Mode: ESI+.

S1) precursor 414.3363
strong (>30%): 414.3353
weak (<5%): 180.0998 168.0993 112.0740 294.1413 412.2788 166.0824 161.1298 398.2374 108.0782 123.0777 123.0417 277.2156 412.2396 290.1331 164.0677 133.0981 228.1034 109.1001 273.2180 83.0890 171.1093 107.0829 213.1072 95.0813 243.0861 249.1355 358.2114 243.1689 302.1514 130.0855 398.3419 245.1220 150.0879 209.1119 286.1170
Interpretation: Ion formula probably C27H44NO2+. This scan alone may not settle the call. It comes off at 3.9 min.

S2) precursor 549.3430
strong (>30%): 300.1815 299.1742
medium (5-30%): 549.3439 [C32H45N4O4+ (precursor)] 301.1861 425.2659 [C27H37O4+ (loss of C5H8N4)] 424.2584 426.2717
Interpretation: Ion C32H45N4O4+, likely [M+H]+ of C32H44N4O4; structure open. Likely class: Tetrapyrroles and derivatives. This scan alone may not settle the call. Estimated probability 0.87. It comes off at 4.0 min.

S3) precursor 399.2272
strong (>30%): 168.0997 [C9H14NO2+] 107.0470 [C7H7O+]
medium (5-30%): 108.0783 [C7H10N+] 150.0892 [C9H12NO+] 169.1019 274.1425 [C16H20NO3+ (loss of C7H11NO)] 293.1837 [C16H25N2O3+ (loss of C7H6O)] 272.1272 [C16H18NO3+ (loss of C7H13NO)] 200.1264 [C10H18NO3+ (loss of C13H13NO)] 275.1755
weak (<5%): 233.1617 [C14H21N2O+ (loss of C9H10O3)]
Interpretation: Ion C23H31N2O4+, likely [M+H]+ of C23H30N2O4; structure open. Estimated probability 0.84. It comes off at 4.0 min.

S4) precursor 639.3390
strong (>30%): 180.1001 [C10H14NO2+] 347.1599
medium (5-30%): 470.2650 181.1030 348.1639 168.0637 [C8H10NO3+] 305.1849
Interpretation: Ion C34H47N4O8+, likely [M+H]+ of C34H46N4O8; structure open. Likely class: Tetrapyrroles and derivatives. Estimated probability 0.77. It comes off at 4.1 min.

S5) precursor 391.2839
strong (>30%): 357.2778 374.3039
medium (5-30%): 147.1147 [C11H15+] 247.1677 [C16H23O2+ (loss of C8H16O2)] 358.2802 135.1145 [C10H15+] 161.1304 [C12H17+] 215.1774 [C16H23+ (loss of C8H16O4)] 149.1308 [C11H17+] 109.0989 [C8H13+] 261.1832 [C17H25O2+ (loss of C7H14O2)] 95.0833 [C7H11+] 275.1996 [C18H27O2+ (loss of C6H12O2)] 133.0989 [C10H13+] 119.0834 [C9H11+] 107.0833 [C8H11+] 163.1455 [C12H19+] 175.1460 [C13H19+] 121.0988 [C9H13+] 201.1623 [C15H21+ (loss of C9H18O4)] 221.1508 [C14H21O2+ (loss of C10H18O2)] 211.1459 [C16H19+ (loss of C8H20O4)] 195.1351 [C12H19O2+ (loss of C12H20O2)] 193.1201 [C12H17O2+ (loss of C12H22O2)] 375.3092 243.2082 [C18H27+ (loss of C6H12O4)] 321.2551 339.2669 159.1149 [C12H15+] 229.1934 [C17H25+ (loss of C7H14O4)] 207.1361 [C13H19O2+ (loss of C11H20O2)] 355.2600 [C24H35O2+ (loss of 2 H2O)] 187.1450 [C14H19+] 311.2722 [C23H35+ (loss of CH4O4)] 105.0681 [C8H9+] 145.0997 [C11H13+]
Interpretation: Ion C24H39O4+, likely [M+H]+ of C24H38O4; structure open. Estimated probability 0.71. It comes off at 4.2 min.

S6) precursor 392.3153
strong (>30%): 357.2782 [C24H37O2+ (loss of H2O + NH3)] 374.3046 [C24H40NO2+ (loss of H2O)] 147.1145 [C11H15+] 247.1678 [C16H23O2+ (loss of C8H19NO)] 149.1305 [C11H17+]
medium (5-30%): 215.1777 [C16H23+ (loss of C8H19NO3)] 161.1303 [C12H17+] 109.0988 [C8H13+] 135.1143 [C10H15+] 133.0994 [C10H13+] 358.2812 121.0988 [C9H13+] 261.1838 [C17H25O2+ (loss of C7H17NO)] 201.1624 [C15H21+ (loss of C9H21NO3)] 107.0837 [C8H11+] 119.0835 [C9H11+] 221.1529 [C14H21O2+ (loss of C10H21NO)] 95.0836 [C7H11+] 275.1989 [C18H27O2+ (loss of C6H15NO)] 163.1463 [C12H19+] 175.1463 [C13H19+] 105.0675 [C8H9+] 339.2688 207.1364 [C13H19O2+ (loss of C11H23NO)] 195.1366 [C12H19O2+ (loss of C12H23NO)] 187.1464 [C14H19+] 193.1197 [C12H17O2+ (loss of C12H25NO)] 81.0682 [C6H9+] 249.1833 [C16H25O2+ (loss of C8H17NO)] 159.1151 [C12H15+] 145.0981 211.1446 [C16H19+ (loss of C8H23NO3)] 375.3082 235.1672 [C15H23O2+ (loss of C9H19NO)] 173.1304 [C13H17+] 181.1210 [C11H17O2+]
Interpretation: Ion C24H42NO3+, likely [M+H]+ of C24H41NO3; structure open. Likely class: Steroids and steroid derivatives. This scan alone may not settle the call. Estimated probability 0.74. It comes off at 4.2 min.
Possible structures for C24H41NO3 [M+H]+ (probability): CC(CCC(=O)O)C1CCC2C3C(O)CC4CC(N)CCC4(C)C3CCC12C: 11% | CC(CCC(=O)O)C1CCC2C3CCC4CC(N)CCC4(C)C3CC(O)C12C: 7% | not listed: 82%

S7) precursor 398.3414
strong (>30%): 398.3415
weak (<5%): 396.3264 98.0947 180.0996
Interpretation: Ion formula C27H44NO+; adduct and structure open. This scan alone may not settle the call. It comes off at 4.2 min.

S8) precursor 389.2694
strong (>30%): 357.2783 353.2482 95.0841 [C7H11+] 147.1152 [C11H15+] 149.1307 [C11H17+]
medium (5-30%): 107.0836 [C8H11+] 201.1619 [C15H21+ (loss of C9H16O4)] 133.0983 [C10H13+] 161.1301 [C12H17+] 374.3055 163.1455 [C12H19+] 135.1130 109.0990 [C8H13+] 215.1786 [C16H23+ (loss of C8H14O4)] 247.1671 [C16H23O2+ (loss of C8H14O2)] 119.0828 [C9H11+] 225.1615 [C17H21+ (loss of C7H16O4)] 221.1528 [C14H21O2+ (loss of C10H16O2)] 335.2371 [C24H31O+ (loss of 3 H2O)] 159.1154 [C12H15+] 187.1477 [C14H19+] 261.1819 [C17H25O2+ (loss of C7H12O2)] 145.0983 [C11H13+] 169.1002 [C13H13+] 336.2431 121.0996 [C9H13+] 157.0987 [C12H13+] 355.2575 227.1417 [C16H19O+ (loss of C8H18O3)] 317.2251 [C24H29+ (loss of H8O4)] 245.1553 199.1524 211.1453 [C16H19+ (loss of C8H18O4)] 229.1590 371.2588 354.2520
Interpretation: Ion formula C24H37O4+; adduct and structure open. Likely class: Steroids and steroid derivatives. Estimated probability 1.00. It comes off at 4.2 min.

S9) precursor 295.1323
strong (>30%): 121.0625 [C8H9O+ (loss of C11H10O2)] 107.0474 [C7H7O+ (loss of C12H12O2)]
medium (5-30%): 173.0573 [C11H9O2+ (loss of C8H10O)] 149.0578 [C9H9O2+ (loss of C10H10O)] 147.0773 168.1008 145.0605 103.0530 [C8H7+ (loss of C11H12O3)] 108.0781 122.0655 93.0669 121.1015 [C9H13+ (loss of C10H6O3)] 171.0759 189.0881 [C12H13O2+ (loss of C7H6O)] 133.0599 295.1343 109.1011 [C8H13+ (loss of C11H6O3)] 91.0520 [C7H7+] 159.1170
weak (<5%): 129.0678 [C10H9+ (loss of C9H10O3)] 148.0806 150.0567 119.0493 [C8H7O+ (loss of C11H12O2)]
Interpretation: Ion C19H19O3+, likely [M+H]+ of C19H18O3; structure open. Estimated probability 0.72. It comes off at 4.3 min.

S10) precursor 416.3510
strong (>30%): 416.3527 [C27H46NO2+ (precursor)] 295.1420
medium (5-30%): 273.2196 [C19H29O+ (loss of C8H17NO)] 398.3411 [C27H44NO+ (loss of H2O)] 255.2093 [C19H27+ (loss of C8H19NO2)] 161.1310 [C12H17+] 166.0838 [C9H12NO2+] 147.1145 [C11H15+] 216.1035 274.2217 130.0642 [C9H8N+] 230.1204
weak (<5%): 159.1150 [C12H15+] 399.3385 121.1006 [C9H13+] 145.0995 [C11H13+] 180.0999 [C10H14NO2+] 256.2126 114.0886 143.0828 [C11H11+] 173.1303 [C13H17+] 135.1125 162.1361 109.1000 [C8H13+] 297.2206 107.0824 125.0929 133.0978 126.1265 [C8H16N+] 149.1312 [C11H17+] 149.0945 [C10H13O+] 272.1812 296.1460 127.1090 [C8H15O+] 119.0844 [C9H11+] 228.1061
Interpretation: Ion formula C27H46NO2+; adduct and structure open. Likely class: Steroids and steroid derivatives. Estimated probability 1.00. It comes off at 4.3 min.

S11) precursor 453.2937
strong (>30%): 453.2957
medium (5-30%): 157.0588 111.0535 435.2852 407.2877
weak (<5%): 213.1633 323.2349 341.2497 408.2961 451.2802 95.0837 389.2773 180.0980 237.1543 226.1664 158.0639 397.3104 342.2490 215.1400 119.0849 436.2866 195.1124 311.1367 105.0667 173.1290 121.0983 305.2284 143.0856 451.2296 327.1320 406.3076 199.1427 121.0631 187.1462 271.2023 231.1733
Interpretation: Precursor loses CH2O2 to 407.2877. Fragments with one fitting formula: 119.0849 C9H11+. No confident formula. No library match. It comes off at 4.4 min.

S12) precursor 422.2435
strong (>30%): 130.0629 [C9H8N+] 168.0999 [C9H14NO2+]
medium (5-30%): 180.1000 [C10H14NO2+] 295.1425 131.0661 293.1856 240.2310 166.0839 [C9H12NO2+]
Interpretation: Ion C25H32N3O3+, likely [M+H]+ of C25H31N3O3; structure open. Estimated probability 0.88. It comes off at 4.4 min.

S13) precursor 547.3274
strong (>30%): 422.2433
medium (5-30%): 423.2461 255.1476 [C16H19N2O+] 547.3282 [C32H43N4O4+ (precursor)] 256.1505
Interpretation: Ion C32H43N4O4+, likely [M+H]+ of C32H42N4O4; structure open. Likely class: Tetrapyrroles and derivatives. Estimated probability 0.80. It comes off at 4.4 min.

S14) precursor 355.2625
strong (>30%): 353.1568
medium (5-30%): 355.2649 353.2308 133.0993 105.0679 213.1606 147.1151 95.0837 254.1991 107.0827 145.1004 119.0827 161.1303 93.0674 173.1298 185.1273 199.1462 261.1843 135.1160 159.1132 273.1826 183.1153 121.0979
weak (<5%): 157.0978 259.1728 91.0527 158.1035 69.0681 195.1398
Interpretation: Ion C24H35O2+, likely [M+H-2H2O]+ of C24H38O4; structure open. Some main peaks are unassigned, so the spectrum may be mixed. It comes off at 4.5 min.

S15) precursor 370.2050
strong (>30%): 355.2622 132.0093 [C4H6NO2S+] 310.1814 [C17H28NO2S+ (loss of C2H4O2)] 324.1971 [C18H30NO2S+ (loss of CH2O2)] 213.1613 [C16H21+ (loss of C3H11NO4S)]
medium (5-30%): 264.1777 [C16H26NS+ (loss of C3H6O4)] 159.1144 [C12H15+] 199.1474 [C15H19+ (loss of C4H13NO4S)] 370.2033 [C19H32NO4S+ (precursor)] 119.0821 254.2026 145.0984 [C11H13+] 239.1759 [C18H23+ (loss of CH9NO4S)] 107.0826 131.0832 [C10H11+] 147.1152 [C11H15+] 245.1513 [C16H21O2+ (loss of C3H11NO2S)] 105.0669 173.1298 [C13H17+ (loss of C6H15NO4S)] 95.0830 [C7H11+] 227.1786 211.1475 171.1152 [C13H15+ (loss of C6H17NO4S)] 356.2672 185.1306 [C14H17+ (loss of C5H15NO4S)] 86.0049 [C3H4NS+] 93.0681 [C7H9+] 215.1798 [C13H27S+ (loss of C6H5NO4)] 91.0538 [C7H7+] 287.1994 133.0996 [C10H13+] 109.0997 [C8H13+] 161.1296 [C12H17+] 355.1868 209.1319 187.1456 [C14H19+ (loss of C5H13NO4S)]
Interpretation: Ion formula probably C19H32NO4S+. This scan alone may not settle the call. Estimated probability 0.78. It comes off at 4.5 min.

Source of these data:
Organism: Homo sapiens
Acquired on: maXis
Material: homogenized human fecal material
Method: positive polarity, maXis Q-TOF
Data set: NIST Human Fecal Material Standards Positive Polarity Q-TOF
